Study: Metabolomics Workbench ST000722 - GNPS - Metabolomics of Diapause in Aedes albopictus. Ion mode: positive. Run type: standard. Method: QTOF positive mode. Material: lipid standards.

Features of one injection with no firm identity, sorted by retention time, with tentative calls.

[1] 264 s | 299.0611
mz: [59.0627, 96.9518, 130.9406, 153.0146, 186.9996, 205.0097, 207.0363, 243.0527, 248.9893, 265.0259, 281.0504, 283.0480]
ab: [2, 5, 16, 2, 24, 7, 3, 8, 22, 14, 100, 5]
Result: Reads as siloxane background ion. Confidence 0.95.

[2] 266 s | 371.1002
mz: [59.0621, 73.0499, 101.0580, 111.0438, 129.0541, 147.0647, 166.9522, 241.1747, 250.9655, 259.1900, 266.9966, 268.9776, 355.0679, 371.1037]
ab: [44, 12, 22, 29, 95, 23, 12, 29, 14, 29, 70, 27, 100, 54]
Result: Reads as siloxane background ion. Confidence 0.95.

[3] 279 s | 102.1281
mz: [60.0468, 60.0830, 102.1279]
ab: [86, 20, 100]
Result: Best ion formula, uncertain: C6H16N+.

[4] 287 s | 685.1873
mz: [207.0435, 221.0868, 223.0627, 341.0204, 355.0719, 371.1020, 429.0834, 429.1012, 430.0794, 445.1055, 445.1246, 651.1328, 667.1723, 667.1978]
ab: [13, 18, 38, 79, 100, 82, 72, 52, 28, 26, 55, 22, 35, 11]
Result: Reads as siloxane background ion. This scan alone may not settle the call. Confidence 0.93.

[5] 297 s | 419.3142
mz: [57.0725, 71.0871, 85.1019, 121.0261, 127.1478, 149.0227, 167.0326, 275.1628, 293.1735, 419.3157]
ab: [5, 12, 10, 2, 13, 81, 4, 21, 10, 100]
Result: Fragment formulas: 293.1735 C17H25O4+, 275.1628 C17H23O3+, 149.0227 C8H5O3+, 127.1478 C9H19+. Likely Diisononyl phthalate, CC(C)CCCCCCOC(=O)c1ccccc1C(=O)OCCCCCCC(C)C or a close isomer (C26H42O4, [M+H]+). Confidence 0.76.
Structure candidates for C26H42O4 [M+H]+, most likely first: Diisononyl phthalate, CC(C)CCCCCCOC(=O)c1ccccc1C(=O)OCCCCCCC(C)C, p=76% | Bis(3,5,5-trimethylhexyl) phthalate, CC(CCOC(=O)c1ccccc1C(=O)OCCC(C)CC(C)(C)C)CC(C)(C)C, p=8% | not listed, p=16%

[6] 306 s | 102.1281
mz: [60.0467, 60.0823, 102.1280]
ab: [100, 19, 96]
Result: Best ion formula, uncertain: C6H16N+.

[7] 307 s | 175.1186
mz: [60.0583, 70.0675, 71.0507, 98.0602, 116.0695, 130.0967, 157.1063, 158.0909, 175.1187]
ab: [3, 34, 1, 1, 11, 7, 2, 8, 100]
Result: The ion is C6H15N4O2+. This scan alone may not settle the call.

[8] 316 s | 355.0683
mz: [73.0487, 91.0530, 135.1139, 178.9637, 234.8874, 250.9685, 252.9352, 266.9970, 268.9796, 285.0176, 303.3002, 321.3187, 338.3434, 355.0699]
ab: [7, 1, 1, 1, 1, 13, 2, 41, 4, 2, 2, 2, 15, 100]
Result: Reads as siloxane background ion. Confidence 0.95.
